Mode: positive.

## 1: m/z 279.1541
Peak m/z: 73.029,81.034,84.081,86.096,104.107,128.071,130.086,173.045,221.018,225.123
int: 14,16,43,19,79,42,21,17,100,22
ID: Ion formula probably C11H23N2O6+. A better scan would help confirm this. Estimated probability 0.72. Retention 18 s.
Assigned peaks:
- 73.029 C3H5O2+
- 81.034 C5H5O+
- 84.081 C5H10N+
- 86.096 C5H12N+
- 104.107 C5H14NO+
- 128.071 C6H10NO2+
- 130.086 C6H12NO2+
- 225.123 C11H17N2O3+ (3 H2O lost)

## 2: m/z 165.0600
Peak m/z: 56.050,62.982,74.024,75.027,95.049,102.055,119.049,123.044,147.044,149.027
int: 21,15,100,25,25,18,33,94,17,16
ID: Formula: undetermined. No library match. Retention 19 s.

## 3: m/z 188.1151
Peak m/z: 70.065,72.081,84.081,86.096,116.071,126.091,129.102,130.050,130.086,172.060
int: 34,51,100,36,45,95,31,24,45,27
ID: Small ions: 130.050 C5H8NO3+, 116.071 C5H10NO2+, 86.096 C5H12N+, 84.081 C5H10N+, 72.081 C4H10N+, 70.065 C4H8N+. Commonly read as 86.096 (leucine or isoleucine immonium), 84.081 (lysine or pipecolate immonium), 70.065 (proline immonium), though other structures fit. Formula: undetermined. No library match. Retention 23 s.

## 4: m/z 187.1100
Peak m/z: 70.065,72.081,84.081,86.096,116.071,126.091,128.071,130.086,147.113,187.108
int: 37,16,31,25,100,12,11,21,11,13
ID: Formula: undetermined. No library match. Retention 25 s.

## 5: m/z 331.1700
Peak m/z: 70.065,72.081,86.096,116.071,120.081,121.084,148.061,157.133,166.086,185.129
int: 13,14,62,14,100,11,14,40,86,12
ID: Possibly a dimer of the ion at 166.086. Small ions: 120.081 C8H10N+, 116.071 C5H10NO2+, 86.096 C5H12N+, 72.081 C4H10N+, 70.065 C4H8N+. Commonly read as 120.081 (phenylalanine immonium), 86.096 (leucine or isoleucine immonium), though other structures fit. Formula: undetermined. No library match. Retention 33 s.

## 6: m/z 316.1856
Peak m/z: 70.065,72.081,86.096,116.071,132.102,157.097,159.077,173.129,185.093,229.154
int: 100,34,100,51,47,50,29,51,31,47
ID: Tentatively Ser-Leu-Pro, CC(C)CC(NC(=O)C(N)CO)C(=O)N1CCCC1C(=O)O or a related isomer (C14H25N3O5, [M+H]+). Estimated probability 0.51. Retention 66 s.
Possible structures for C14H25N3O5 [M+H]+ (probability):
- 0.08 Ser-Leu-Pro, CC(C)CC(NC(=O)C(N)CO)C(=O)N1CCCC1C(=O)O
- 0.04 Ser-Ile-Pro, CCC(C)C(NC(=O)C(N)CO)C(=O)N1CCCC1C(=O)O
- 0.88 not listed
Assigned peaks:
- 70.065 C4H8N+
- 72.081 C4H10N+
- 86.096 C5H12N+
- 116.071 C5H10NO2+
- 132.102 C6H14NO2+
- 157.097 C7H13N2O2+
- 159.077 C6H11N2O3+
- 173.129 C8H17N2O2+
- 185.093 C8H13N2O3+
- 229.154 C11H21N2O3+ (C3H5NO2 lost)

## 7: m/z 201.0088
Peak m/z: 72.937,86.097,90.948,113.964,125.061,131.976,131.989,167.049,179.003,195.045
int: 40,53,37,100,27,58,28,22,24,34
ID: Formula: undetermined. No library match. Retention 75 s.

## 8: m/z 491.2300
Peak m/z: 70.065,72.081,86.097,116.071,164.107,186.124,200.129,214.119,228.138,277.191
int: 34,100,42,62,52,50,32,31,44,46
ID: Ion formula probably C19H35N6O7S+. This spectrum alone may not be enough to confirm it. Estimated probability 0.62. Retention 86 s.
Possible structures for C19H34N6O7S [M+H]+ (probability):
- 0.07 CSCCC(NC(=O)CNC(=O)C(N)C(C)C)C(=O)NCC(=O)NC(CCC(N)=O)C(=O)O
- 0.04 CSCCC(NC(=O)C(NC(=O)CN)C(C)C)C(=O)NCC(=O)NC(CCC(N)=O)C(=O)O (in silico)
- 0.89 not listed
Assigned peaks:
- 70.065 C4H8N+
- 72.081 C4H10N+
- 86.097 C5H12N+
- 116.071 C5H10NO2+
- 164.107 C10H14NO+
- 186.124 C8H16N3O2+
- 200.129 C10H18NO3+
- 214.119 C9H16N3O3+
- 228.138 C15H18NO+
- 277.191 C16H25N2O2+

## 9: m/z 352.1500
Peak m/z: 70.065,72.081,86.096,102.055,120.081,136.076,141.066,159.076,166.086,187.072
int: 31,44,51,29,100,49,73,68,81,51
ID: Tentatively Ala-Asp-Phe, CC(N)C(=O)NC(CC(=O)O)C(=O)NC(Cc1ccccc1)C(=O)O or a related isomer (C16H21N3O6, [M+H]+). Estimated probability 0.63. Retention 94 s.
Possible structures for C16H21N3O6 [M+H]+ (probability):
- 0.63 Ala-Asp-Phe, CC(N)C(=O)NC(CC(=O)O)C(=O)NC(Cc1ccccc1)C(=O)O
- 0.37 not listed
Assigned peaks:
- 70.065 C4H8N+
- 72.081 C4H10N+
- 86.096 C5H12N+
- 102.055 C4H8NO2+
- 120.081 C8H10N+
- 136.076 C8H10NO+
- 141.066 C6H9N2O2+
- 159.076 C6H11N2O3+
- 166.086 C9H12NO2+
- 187.072 C7H11N2O4+

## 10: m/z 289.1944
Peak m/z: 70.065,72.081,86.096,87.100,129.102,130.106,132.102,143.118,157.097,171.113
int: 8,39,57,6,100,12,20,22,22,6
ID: Small ions: 86.096 C5H12N+, 72.081 C4H10N+, 70.065 C4H8N+. Commonly read as 86.096 (leucine or isoleucine immonium), though other structures fit. Tentative formulas, best first: C14H29N2O2S+ 0.37. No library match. Retention 106 s.

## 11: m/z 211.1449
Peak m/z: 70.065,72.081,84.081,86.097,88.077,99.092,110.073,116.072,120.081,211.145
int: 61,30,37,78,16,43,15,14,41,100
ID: Likely formula C11H18N2O2 ([M+H]+, ion C11H19N2O2+). Estimated probability 0.72. Retention 111 s.
Assigned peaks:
- 70.065 C4H8N+
- 72.081 C4H10N+
- 84.081 C5H10N+
- 86.097 C5H12N+
- 88.077 C4H10NO+
- 99.092 C5H11N2+
- 120.081 C8H10N+ (C3H9NO2 lost)
- 211.145 C11H19N2O2+ precursor

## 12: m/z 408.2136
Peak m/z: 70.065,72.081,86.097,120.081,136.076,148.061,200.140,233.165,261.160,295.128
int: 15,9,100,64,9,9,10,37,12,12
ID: Tentatively Leu-Phe-Glu, CC(C)CC(N)C(=O)NC(Cc1ccccc1)C(=O)NC(CCC(=O)O)C(=O)O or a related isomer (C20H29N3O6, [M+H]+). Estimated probability 0.52. Retention 115 s.
Possible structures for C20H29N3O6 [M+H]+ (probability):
- 0.17 Ile-Phe-Glu, CCC(C)C(N)C(=O)NC(Cc1ccccc1)C(=O)NC(CCC(=O)O)C(=O)O
- 0.12 Leu-Phe-Glu, CC(C)CC(N)C(=O)NC(Cc1ccccc1)C(=O)NC(CCC(=O)O)C(=O)O
- 0.71 not listed
Assigned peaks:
- 70.065 C4H8N+
- 72.081 C4H10N+
- 86.097 C5H12N+
- 120.081 C8H10N+
- 136.076 C8H10NO+
- 148.061 C5H10NO4+
- 200.140 C9H18N3O2+
- 233.165 C14H21N2O+
- 261.160 C15H21N2O2+
- 295.128 C14H19N2O5+

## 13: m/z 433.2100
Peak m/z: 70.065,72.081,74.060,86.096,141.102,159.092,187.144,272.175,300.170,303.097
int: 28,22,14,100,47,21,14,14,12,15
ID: Tentatively CCC(C)C(N)C(=O)NC(Cc1c[nH]c2ccccc12)C(=O)NC(CC(=O)O)C(=O)O or a related isomer (C21H28N4O6, [M+H]+). Estimated probability 0.52. Retention 125 s.
Possible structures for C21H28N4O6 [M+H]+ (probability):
- 0.34 CCC(C)C(N)C(=O)NC(Cc1c[nH]c2ccccc12)C(=O)NC(CC(=O)O)C(=O)O
- 0.17 CC(C)CC(N)C(=O)NC(Cc1c[nH]c2ccccc12)C(=O)NC(CC(=O)O)C(=O)O
- 0.49 not listed
Assigned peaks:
- 70.065 C4H8N+
- 72.081 C4H10N+
- 74.060 C3H8NO+
- 86.096 C5H12N+
- 141.102 C7H13N2O+
- 159.092 C10H11N2+
- 187.144 C9H19N2O2+
- 272.175 C16H22N3O+
- 300.170 C17H22N3O2+
- 303.097 C15H15N2O5+

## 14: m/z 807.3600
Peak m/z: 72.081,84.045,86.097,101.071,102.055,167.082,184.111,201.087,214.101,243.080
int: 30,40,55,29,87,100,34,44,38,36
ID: Likely formula C32H54N8O14S ([M+H]+, ion C32H55N8O14S+). Estimated probability 0.80. Retention 130 s.
Assigned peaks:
- 72.081 C4H10N+
- 84.045 C4H6NO+
- 86.097 C5H12N+
- 101.071 C4H9N2O+
- 102.055 C4H8NO2+
- 184.111 C13H14N+
- 214.101 C9H16N3OS+

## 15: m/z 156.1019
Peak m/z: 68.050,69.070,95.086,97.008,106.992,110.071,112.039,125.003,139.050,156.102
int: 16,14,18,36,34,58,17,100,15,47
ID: Composition C8H14NO2+; not identified further. A better scan would help confirm this. Retention 134 s.

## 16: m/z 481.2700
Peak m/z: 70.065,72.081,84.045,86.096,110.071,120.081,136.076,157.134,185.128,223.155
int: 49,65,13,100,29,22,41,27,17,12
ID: Small ions: 120.081 C8H10N+, 86.096 C5H12N+, 84.045 C4H6NO+, 72.081 C4H10N+, 70.065 C4H8N+. Commonly read as 120.081 (phenylalanine immonium), 86.096 (leucine or isoleucine immonium), 70.065 (proline immonium), though other structures fit. Tentative formulas, best first: C28H37N2O5+ 0.37. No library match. Retention 137 s.

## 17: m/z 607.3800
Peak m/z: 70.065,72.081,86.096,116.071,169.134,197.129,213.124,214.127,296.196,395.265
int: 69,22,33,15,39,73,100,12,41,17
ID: Tentatively CC(C)C(NC(=O)C1CCCN1)C(=O)NC(C(=O)NC(C(=O)N1CCCC1C(=O)N1CCCC1C(=O)O)C(C)C)C(C)C or a related isomer (C30H50N6O7, [M+H]+). Estimated probability 0.59. Retention 138 s.
Possible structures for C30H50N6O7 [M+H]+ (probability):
- 0.59 CC(C)C(NC(=O)C1CCCN1)C(=O)NC(C(=O)NC(C(=O)N1CCCC1C(=O)N1CCCC1C(=O)O)C(C)C)C(C)C
- 0.41 not listed
Assigned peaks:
- 70.065 C4H8N+
- 72.081 C4H10N+
- 86.096 C5H12N+
- 116.071 C5H10NO2+
- 169.134 C9H17N2O+
- 197.129 C10H17N2O2+
- 213.124 C10H17N2O3+
- 296.196 C15H26N3O3+
- 395.265 C20H35N4O4+

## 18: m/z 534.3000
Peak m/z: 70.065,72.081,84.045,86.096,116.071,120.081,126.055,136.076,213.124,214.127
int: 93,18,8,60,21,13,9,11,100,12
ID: Small ions: 120.081 C8H10N+, 116.071 C5H10NO2+, 86.096 C5H12N+, 84.045 C4H6NO+, 72.081 C4H10N+, 70.065 C4H8N+. Commonly read as 86.096 (leucine or isoleucine immonium), 70.065 (proline immonium), though other structures fit. Formula: undetermined. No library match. Retention 141 s.

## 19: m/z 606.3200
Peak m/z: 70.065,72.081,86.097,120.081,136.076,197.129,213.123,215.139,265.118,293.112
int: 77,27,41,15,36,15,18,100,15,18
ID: Small ions: 120.081 C8H10N+, 86.097 C5H12N+, 72.081 C4H10N+, 70.065 C4H8N+. Commonly read as 120.081 (phenylalanine immonium), 86.097 (leucine or isoleucine immonium), 70.065 (proline immonium), though other structures fit. Formula: undetermined. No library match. Retention 146 s.

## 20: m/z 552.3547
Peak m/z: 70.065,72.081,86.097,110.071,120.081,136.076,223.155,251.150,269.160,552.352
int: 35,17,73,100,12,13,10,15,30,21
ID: Ion formula probably C26H46N7O6+. Estimated probability 0.69. Retention 155 s.
Assigned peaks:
- 70.065 C4H8N+
- 72.081 C4H10N+
- 86.097 C5H12N+
- 110.071 C5H8N3+
- 120.081 C8H10N+
- 136.076 C8H10NO+
- 269.160 C12H21N4O3+
- 552.352 C26H46N7O6+ precursor

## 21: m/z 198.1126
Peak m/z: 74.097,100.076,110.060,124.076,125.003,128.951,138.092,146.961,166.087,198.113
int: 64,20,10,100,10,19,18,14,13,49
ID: Likely formula C10H15NO3 ([M+H]+, ion C10H16NO3+). Estimated probability 0.74. Retention 157 s.
Possible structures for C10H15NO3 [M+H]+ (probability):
- 0.07 2-Carbomethoxytropinone, COC(=O)C1C(=O)CC2CCC1N2C
- 0.03 (4-ethyl-1-methyl-5-oxo-2H-pyrrol-2-yl) propanoate, CCC(=O)OC1C=C(CC)C(=O)N1C
- 0.90 not listed
Assigned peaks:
- 74.097 C4H12N+
- 100.076 C5H10NO+ (C5H6O2 lost)
- 110.060 C6H8NO+ (C4H8O2 lost)
- 124.076 C7H10NO+ (C3H6O2 lost)
- 138.092 C8H12NO+ (C2H4O2 lost)
- 166.087 C9H12NO2+ (CH4O lost)
- 198.113 C10H16NO3+ precursor

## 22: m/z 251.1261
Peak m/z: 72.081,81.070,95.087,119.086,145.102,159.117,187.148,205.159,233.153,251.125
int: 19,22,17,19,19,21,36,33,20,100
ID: Small ions: 159.117 C12H15+, 119.086 C9H11+, 95.087 C7H11+, 81.070 C6H9+, 72.081 C4H10N+. Formula: undetermined. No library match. Retention 169 s.

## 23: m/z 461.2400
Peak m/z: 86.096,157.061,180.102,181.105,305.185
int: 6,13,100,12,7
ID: Small ions: 157.061 C6H9N2O3+, 86.096 C5H12N+. Tentative formulas, best first: C23H33N4O6+ 0.12. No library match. Retention 179 s.

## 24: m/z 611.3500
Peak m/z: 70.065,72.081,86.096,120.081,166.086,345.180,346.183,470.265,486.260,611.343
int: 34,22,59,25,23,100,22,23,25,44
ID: Small ions: 120.081 C8H10N+, 86.096 C5H12N+, 72.081 C4H10N+, 70.065 C4H8N+. Commonly read as 120.081 (phenylalanine immonium), 86.096 (leucine or isoleucine immonium), 70.065 (proline immonium), though other structures fit. Formula: undetermined. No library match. Retention 179 s.

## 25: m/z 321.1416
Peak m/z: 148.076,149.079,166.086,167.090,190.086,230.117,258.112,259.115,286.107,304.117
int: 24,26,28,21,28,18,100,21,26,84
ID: Tentative formulas, best first: C14H22N2NaO5+ 0.19. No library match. Retention 187 s.

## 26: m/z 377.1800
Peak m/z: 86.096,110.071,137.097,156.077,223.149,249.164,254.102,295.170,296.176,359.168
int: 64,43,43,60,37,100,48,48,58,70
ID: Small ions: 137.097 C9H13O+, 86.096 C5H12N+. Commonly read as 86.096 (leucine or isoleucine immonium), though other structures fit. Formula: undetermined. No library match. Retention 191 s.

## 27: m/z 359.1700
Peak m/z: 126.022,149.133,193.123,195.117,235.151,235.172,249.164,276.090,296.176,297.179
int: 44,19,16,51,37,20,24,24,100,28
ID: Ion formula probably C21H27O3S+. Estimated probability 0.54. Retention 197 s.
Assigned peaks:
- 149.133 C11H17+
- 193.123 C12H17O2+
- 195.117 C15H15+
- 235.151 C15H23S+
- 249.164 C19H21+
- 296.176 C20H24O2+•

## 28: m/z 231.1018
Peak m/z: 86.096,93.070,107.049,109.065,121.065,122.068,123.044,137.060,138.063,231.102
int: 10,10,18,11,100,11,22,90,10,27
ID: Small ions: 93.070 C7H9+, 86.096 C5H12N+. Formula: undetermined. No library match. Retention 198 s.

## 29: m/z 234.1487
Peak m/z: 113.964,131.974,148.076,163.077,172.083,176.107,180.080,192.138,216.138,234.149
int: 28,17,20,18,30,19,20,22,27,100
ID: Composition C14H20NO2+; not identified further. Retention 200 s.

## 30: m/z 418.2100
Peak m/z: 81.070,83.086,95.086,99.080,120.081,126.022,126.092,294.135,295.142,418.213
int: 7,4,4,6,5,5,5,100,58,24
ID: Small ions: 120.081 C8H10N+, 81.070 C6H9+. Formula: undetermined. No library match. Retention 207 s.

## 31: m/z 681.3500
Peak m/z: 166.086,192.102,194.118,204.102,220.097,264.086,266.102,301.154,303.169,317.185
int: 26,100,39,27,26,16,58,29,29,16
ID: Formula: undetermined. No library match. Retention 224 s.

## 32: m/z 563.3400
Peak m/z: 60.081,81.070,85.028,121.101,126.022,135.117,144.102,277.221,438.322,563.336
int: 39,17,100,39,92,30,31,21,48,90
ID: Likely formula C27H50N2O8S ([M+H]+, ion C27H51N2O8S+). A better scan would help confirm this. Estimated probability 0.79. Retention 243 s.
Possible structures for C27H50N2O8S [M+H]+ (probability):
- 0.14 C[N+](C)(C)CC(CC(=O)[O-])OC(=O)CCCCCCCC=CCCCCCCCC(=O)NCCS(=O)(=O)O (in silico)
- 0.86 not listed
Assigned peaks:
- 60.081 C3H10N+
- 81.070 C6H9+
- 85.028 C4H5O2+
- 121.101 C9H13+
- 126.022 C2H8NO3S+
- 135.117 C10H15+
- 144.102 C7H14NO2+
- 277.221 C15H33O2S+
- 438.322 C25H44NO5+
- 563.336 C27H51N2O8S+ precursor

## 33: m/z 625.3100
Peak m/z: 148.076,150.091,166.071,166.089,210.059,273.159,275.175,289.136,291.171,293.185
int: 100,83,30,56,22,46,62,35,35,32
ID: Likely formula C33H44N4O6S ([M+H]+, ion C33H45N4O6S+). Likely class: Tetrapyrroles and derivatives. Estimated probability 0.76. Retention 243 s.
Assigned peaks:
- 148.076 C9H10NO+
- 150.091 C9H12NO+
- 166.071 C5H12NO5+
- 210.059 C10H12NO2S+
- 273.159 C16H21N2O2+
- 275.175 C16H23N2O2+
- 289.136 C16H21N2OS+
- 291.171 C16H23N2O3+
- 293.185 C16H25N2O3+

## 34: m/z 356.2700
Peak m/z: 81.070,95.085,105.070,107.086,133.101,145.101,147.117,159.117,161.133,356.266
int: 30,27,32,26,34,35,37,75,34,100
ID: Small ions: 161.133 C12H17+, 159.117 C12H15+, 147.117 C11H15+, 145.101 C11H13+, 133.101 C10H13+, 107.086 C8H11+, 105.070 C8H9+, 95.085 C7H11+, 81.070 C6H9+. Tentative formulas, best first: C22H34N3O+ 0.26. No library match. Retention 247 s.

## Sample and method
Sample origin: Mus musculus
Instrument: Q Exactive
Preparation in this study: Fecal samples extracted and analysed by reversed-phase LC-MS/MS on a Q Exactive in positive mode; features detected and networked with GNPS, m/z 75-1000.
Treatment: intermittent hypoxia and hypercapnia
Genotype: Ldlr knockout
Material: feces
Method: RPLC positive mode Q Exactive
Health: obstructive sleep apnea model
Medium: high-fat diet
Time: age 10.5 weeks
Data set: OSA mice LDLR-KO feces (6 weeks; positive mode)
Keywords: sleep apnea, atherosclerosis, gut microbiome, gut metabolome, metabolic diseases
